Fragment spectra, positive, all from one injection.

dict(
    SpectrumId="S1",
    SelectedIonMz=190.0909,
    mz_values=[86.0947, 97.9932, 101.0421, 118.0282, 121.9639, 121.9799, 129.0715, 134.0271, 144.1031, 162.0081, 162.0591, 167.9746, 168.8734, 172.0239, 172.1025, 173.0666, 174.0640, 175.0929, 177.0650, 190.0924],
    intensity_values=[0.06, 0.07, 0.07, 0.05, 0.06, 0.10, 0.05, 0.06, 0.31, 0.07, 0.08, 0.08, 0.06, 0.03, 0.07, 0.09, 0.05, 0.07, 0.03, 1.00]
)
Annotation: Neutral losses: C2H4 to 162.0591, C4H8 to 134.0271. RT 2.2 min.

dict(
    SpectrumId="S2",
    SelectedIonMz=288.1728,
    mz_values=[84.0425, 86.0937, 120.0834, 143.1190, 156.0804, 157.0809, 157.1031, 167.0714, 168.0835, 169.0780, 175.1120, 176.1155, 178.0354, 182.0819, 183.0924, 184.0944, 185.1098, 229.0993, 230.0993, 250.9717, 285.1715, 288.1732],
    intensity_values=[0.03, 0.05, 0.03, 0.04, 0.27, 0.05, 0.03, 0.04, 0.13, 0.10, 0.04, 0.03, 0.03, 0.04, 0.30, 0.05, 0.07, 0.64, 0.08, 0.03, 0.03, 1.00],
    assignment=["", "", "", "C7H15N2O+", "C11H10N+", "", "C12H13+", "", "C12H10N+", "C11H9N2+", "C12H15O+", "", "", "", "C12H11N2+", "", "C12H13N2+", "C13H13N2O2+ (C3H9N lost)", "", "", "", "C16H22N3O2+ precursor"]
)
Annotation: Ion formula probably C16H22N3O2+. RT 2.3 min.

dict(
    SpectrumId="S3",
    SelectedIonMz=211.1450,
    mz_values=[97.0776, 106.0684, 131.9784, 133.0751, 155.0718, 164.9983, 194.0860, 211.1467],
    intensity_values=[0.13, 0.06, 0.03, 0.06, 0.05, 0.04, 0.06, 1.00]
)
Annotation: Ion formula probably C11H19N2O2+. RT 2.3 min.

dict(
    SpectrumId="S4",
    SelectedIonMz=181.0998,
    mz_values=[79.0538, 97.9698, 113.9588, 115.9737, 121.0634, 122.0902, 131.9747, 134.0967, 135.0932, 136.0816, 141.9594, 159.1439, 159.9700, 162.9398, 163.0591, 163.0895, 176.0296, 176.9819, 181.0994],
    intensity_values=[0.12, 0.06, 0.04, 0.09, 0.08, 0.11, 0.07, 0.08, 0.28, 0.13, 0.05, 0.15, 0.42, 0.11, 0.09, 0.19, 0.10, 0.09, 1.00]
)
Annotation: Ion formula probably C9H13N2O2+. This scan alone may not settle the call. RT 2.3 min.

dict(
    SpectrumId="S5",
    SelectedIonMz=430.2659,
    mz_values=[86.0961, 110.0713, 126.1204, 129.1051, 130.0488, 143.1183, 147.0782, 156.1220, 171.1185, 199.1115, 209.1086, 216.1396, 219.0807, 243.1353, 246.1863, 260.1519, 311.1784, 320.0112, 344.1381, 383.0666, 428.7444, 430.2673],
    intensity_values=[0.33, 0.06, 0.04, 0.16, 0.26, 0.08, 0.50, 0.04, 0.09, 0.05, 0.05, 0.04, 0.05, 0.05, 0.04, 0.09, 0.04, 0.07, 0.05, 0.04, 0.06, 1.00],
    assignment=["C5H12N+", "C5H8N3+", "", "", "", "C7H15N2O+", "C5H11N2O3+", "", "C13H15+", "C14H15O+", "C14H13N2+", "C14H18NO+", "C16H11O+", "C11H19N2O4+", "C16H24NO+", "C12H22NO5+", "", "", "", "", "", "C19H36N5O6+ precursor"]
)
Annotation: Ion formula probably C19H36N5O6+. This ion alone may not settle the call. RT 2.3 min.

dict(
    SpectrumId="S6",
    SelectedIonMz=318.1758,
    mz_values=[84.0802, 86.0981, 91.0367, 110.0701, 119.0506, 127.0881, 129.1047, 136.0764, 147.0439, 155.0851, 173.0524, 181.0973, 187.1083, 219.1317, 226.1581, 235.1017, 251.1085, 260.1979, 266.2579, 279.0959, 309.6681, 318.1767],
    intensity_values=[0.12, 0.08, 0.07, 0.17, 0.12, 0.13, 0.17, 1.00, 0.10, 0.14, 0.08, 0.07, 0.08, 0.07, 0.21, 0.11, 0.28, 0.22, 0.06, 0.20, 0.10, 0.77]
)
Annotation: Small ions: 129.1047 C6H13N2O+, 86.0981 C5H12N+, 84.0802 C5H10N+. RT 2.3 min.

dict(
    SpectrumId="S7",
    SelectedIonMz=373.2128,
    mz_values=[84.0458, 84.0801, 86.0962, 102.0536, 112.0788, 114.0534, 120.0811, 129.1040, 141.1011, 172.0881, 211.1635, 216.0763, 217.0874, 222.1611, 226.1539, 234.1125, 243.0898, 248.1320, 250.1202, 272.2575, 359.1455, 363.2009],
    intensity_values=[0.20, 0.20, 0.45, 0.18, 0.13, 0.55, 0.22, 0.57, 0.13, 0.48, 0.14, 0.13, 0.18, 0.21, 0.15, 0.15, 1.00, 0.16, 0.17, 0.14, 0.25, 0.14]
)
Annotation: Small ions: 102.0536 C4H8NO2+, 86.0962 C5H12N+, 84.0801 C5H10N+, 84.0458 C4H6NO+. Often a marker: 86.0962 (leucine or isoleucine immonium), 84.0801 (lysine or pipecolate immonium), 84.0458 (glutamate or glutamine fragment); isomers are possible. RT 2.4 min.

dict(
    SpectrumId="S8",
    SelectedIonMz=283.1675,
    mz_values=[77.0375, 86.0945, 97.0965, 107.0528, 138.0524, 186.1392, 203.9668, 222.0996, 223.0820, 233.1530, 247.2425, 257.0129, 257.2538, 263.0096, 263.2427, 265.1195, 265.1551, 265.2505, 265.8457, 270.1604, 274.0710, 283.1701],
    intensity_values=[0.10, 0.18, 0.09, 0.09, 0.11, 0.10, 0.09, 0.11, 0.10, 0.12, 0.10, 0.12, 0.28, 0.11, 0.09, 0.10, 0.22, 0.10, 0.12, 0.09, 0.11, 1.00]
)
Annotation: Neutral losses: H2O to 265.1551. RT 2.5 min.

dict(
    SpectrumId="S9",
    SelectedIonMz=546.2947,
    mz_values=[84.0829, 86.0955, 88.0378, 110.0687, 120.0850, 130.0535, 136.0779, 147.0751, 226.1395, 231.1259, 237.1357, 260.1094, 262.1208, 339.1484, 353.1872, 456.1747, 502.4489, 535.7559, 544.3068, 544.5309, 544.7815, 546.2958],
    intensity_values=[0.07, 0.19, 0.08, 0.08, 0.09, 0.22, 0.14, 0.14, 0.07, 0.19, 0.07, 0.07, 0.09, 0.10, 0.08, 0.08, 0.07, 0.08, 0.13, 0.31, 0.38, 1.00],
    assignment=["C5H10N+", "C5H12N+", "", "C3H9N3Na+", "", "", "C8H10NO+", "", "C7H20N3O5+", "C11H19O5+", "C14H18N2Na+", "C18H14NO+", "", "C21H20N2NaO+", "", "", "", "", "", "", "", "C30H41N3NaO5+ precursor"]
)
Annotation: Ion formula probably C30H41N3NaO5+. This ion alone may not settle the call. RT 2.5 min.

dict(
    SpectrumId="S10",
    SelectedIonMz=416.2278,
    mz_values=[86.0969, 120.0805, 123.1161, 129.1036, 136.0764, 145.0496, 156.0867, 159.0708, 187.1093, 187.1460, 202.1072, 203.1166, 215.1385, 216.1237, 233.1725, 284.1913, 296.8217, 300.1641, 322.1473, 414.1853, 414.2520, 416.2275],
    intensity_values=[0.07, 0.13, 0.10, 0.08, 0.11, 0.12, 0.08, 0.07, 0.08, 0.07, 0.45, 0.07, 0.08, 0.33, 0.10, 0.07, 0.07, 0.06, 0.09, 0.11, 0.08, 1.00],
    assignment=["C5H12N+", "C8H10N+", "C9H15+", "", "C8H10NO+", "C6H9O4+", "", "", "", "", "C9H16NO4+", "", "", "C10H18NO4+", "", "", "", "", "", "", "", "C20H34NO8+ precursor"]
)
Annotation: Ion C20H34NO8+, likely [M+H]+ of C20H33NO8; structure open. This scan alone may not settle the call. RT 2.6 min.

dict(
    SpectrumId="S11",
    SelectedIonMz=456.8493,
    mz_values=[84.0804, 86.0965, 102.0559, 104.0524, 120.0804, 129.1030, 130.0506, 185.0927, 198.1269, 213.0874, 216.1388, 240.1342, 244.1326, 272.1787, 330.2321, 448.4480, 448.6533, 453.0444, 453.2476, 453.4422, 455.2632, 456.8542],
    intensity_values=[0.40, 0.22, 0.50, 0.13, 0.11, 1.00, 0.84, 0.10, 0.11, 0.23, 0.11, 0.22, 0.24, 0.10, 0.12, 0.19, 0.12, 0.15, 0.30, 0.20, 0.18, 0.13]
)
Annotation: Small ions: 102.0559 C4H8NO2+, 86.0965 C5H12N+, 84.0804 C5H10N+. Often a marker: 86.0965 (leucine or isoleucine immonium), 84.0804 (lysine or pipecolate immonium); isomers are possible. RT 2.6 min.

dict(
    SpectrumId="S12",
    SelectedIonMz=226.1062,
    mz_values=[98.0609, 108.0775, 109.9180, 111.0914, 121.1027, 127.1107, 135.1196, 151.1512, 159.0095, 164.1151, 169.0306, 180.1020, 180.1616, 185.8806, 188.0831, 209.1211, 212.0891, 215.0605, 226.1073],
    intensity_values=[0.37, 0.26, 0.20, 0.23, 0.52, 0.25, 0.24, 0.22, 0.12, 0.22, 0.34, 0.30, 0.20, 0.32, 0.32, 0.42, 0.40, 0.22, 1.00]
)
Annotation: Ion formula C9H17NNaO4+; adduct and structure open. This ion alone may not settle the call. RT 2.7 min.

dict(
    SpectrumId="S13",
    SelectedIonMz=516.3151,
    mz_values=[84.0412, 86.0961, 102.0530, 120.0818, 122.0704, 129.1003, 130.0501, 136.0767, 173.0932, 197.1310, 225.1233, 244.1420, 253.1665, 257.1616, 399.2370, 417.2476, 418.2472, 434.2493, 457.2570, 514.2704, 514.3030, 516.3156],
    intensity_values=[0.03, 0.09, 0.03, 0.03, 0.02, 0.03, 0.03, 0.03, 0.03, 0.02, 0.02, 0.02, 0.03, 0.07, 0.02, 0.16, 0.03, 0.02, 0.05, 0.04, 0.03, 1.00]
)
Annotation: Small ions: 86.0961 C5H12N+. Often a marker: 86.0961 (leucine or isoleucine immonium); isomers are possible. RT 2.7 min.

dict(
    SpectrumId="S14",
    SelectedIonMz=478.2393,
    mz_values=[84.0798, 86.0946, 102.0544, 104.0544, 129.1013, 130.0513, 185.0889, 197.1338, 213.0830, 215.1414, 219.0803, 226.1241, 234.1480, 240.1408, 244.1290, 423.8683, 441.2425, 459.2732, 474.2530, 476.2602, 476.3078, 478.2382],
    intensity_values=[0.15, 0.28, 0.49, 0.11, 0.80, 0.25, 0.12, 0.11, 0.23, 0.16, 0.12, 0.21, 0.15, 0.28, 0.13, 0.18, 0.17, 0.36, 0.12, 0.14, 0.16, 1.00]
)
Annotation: Small ions: 102.0544 C4H8NO2+, 84.0798 C5H10N+. Often a marker: 84.0798 (lysine or pipecolate immonium); isomers are possible. RT 2.7 min.

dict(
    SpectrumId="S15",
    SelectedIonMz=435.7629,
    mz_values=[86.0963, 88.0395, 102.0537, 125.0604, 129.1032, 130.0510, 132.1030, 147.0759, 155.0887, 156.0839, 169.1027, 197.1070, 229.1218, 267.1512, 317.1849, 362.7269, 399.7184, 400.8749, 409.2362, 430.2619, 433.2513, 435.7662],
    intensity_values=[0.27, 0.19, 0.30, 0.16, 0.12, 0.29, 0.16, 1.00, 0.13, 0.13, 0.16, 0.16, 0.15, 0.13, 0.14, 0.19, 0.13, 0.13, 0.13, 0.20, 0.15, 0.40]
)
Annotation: Small ions: 147.0759 C5H11N2O3+, 102.0537 C4H8NO2+, 88.0395 C3H6NO2+, 86.0963 C5H12N+. Often a marker: 86.0963 (leucine or isoleucine immonium); isomers are possible. RT 2.7 min.

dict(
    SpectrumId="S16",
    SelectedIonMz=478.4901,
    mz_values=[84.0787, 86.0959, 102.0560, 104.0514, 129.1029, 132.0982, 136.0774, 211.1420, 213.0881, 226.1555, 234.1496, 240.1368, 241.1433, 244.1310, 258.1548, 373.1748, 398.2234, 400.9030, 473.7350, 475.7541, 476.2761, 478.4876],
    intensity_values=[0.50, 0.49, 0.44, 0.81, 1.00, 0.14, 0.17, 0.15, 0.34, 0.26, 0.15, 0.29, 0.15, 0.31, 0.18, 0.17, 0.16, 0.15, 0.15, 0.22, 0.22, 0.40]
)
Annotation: Small ions: 102.0560 C4H8NO2+, 86.0959 C5H12N+. Often a marker: 86.0959 (leucine or isoleucine immonium); isomers are possible. RT 2.7 min.

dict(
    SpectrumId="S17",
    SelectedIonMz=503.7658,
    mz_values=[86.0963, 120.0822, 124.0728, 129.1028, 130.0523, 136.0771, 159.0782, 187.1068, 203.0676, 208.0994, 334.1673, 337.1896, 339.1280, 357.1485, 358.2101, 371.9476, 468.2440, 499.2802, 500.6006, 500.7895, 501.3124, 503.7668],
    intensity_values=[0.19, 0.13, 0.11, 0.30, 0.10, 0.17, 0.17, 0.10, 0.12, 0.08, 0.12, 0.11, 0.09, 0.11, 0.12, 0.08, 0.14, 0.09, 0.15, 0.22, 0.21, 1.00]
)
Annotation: Small ions: 86.0963 C5H12N+. Often a marker: 86.0963 (leucine or isoleucine immonium); isomers are possible. RT 2.8 min.

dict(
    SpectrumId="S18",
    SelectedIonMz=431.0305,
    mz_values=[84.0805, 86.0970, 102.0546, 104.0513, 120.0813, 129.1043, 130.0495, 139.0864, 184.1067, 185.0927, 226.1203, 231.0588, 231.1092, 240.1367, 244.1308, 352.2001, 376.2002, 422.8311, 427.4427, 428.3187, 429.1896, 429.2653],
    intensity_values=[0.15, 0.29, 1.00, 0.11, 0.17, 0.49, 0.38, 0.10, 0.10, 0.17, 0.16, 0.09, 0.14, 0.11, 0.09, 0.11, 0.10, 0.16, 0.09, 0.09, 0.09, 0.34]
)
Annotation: Small ions: 102.0546 C4H8NO2+, 86.0970 C5H12N+, 84.0805 C5H10N+. Often a marker: 86.0970 (leucine or isoleucine immonium); isomers are possible. RT 2.8 min.

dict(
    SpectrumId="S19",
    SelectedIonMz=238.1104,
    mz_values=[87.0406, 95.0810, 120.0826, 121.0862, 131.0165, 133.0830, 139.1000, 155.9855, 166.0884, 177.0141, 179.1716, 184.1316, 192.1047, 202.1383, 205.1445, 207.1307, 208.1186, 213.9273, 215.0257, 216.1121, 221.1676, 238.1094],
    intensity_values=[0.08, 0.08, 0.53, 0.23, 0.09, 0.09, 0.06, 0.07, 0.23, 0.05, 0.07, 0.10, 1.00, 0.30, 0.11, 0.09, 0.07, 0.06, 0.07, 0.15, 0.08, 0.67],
    assignment=["", "", "C8H10N+", "", "", "", "", "", "C9H12NO2+ (C3H4O2 lost)", "", "", "", "C11H14NO2+ (CH2O2 lost)", "", "", "", "", "", "", "", "", "C12H16NO4+ precursor"]
)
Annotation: [M+H]+ of C12H15NO4; a weak lead is N-lactoyl-phenylalanine, CC(O)C(=O)NC(Cc1ccccc1)C(=O)O or something close to it. RT 2.9 min.
Possible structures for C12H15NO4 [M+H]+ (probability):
- N-lactoyl-phenylalanine, CC(O)C(=O)NC(Cc1ccccc1)C(=O)O: 0.23
- none of these: 0.77

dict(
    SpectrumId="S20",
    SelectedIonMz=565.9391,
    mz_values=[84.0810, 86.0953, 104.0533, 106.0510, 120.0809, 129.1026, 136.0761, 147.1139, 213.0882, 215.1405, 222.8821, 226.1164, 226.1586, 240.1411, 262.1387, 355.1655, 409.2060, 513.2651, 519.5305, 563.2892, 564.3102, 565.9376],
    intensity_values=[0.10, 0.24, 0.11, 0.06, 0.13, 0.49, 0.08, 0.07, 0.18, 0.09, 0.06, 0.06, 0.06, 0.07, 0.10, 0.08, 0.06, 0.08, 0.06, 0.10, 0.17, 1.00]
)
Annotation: Small ions: 86.0953 C5H12N+, 84.0810 C5H10N+. Often a marker: 86.0953 (leucine or isoleucine immonium), 84.0810 (lysine or pipecolate immonium); isomers are possible. RT 2.9 min.

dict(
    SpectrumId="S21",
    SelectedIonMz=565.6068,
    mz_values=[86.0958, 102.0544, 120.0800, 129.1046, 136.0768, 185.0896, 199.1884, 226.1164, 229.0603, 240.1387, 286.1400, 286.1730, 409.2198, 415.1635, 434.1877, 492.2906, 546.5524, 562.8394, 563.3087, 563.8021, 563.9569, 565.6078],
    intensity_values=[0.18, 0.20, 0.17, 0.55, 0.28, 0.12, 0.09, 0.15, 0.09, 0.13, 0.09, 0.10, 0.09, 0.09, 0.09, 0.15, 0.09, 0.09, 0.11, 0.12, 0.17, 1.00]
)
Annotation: Small ions: 129.1046 C6H13N2O+, 102.0544 C4H8NO2+, 86.0958 C5H12N+. Often a marker: 86.0958 (leucine or isoleucine immonium); isomers are possible. RT 2.9 min.

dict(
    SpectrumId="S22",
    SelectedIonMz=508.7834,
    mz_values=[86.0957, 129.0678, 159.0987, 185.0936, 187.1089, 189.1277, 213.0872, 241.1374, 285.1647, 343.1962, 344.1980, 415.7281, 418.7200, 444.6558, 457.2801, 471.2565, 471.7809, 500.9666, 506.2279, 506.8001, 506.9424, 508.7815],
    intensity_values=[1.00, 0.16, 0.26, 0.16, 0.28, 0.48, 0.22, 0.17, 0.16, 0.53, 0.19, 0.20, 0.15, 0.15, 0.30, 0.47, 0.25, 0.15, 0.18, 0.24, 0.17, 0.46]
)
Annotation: Small ions: 86.0957 C5H12N+. Often a marker: 86.0957 (leucine or isoleucine immonium); isomers are possible. RT 2.9 min.

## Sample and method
Organism: Mus musculus
MS platform: maXis
Health: CD8KO
Extract: ethanol-water (9:1)
Method: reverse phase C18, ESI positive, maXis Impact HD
Antibiotics: none
Strain: C57Bl/6
Time: 11 months
Genotype: Cd8a knockout
Treatment: normal chow diet
Material: feces
Project: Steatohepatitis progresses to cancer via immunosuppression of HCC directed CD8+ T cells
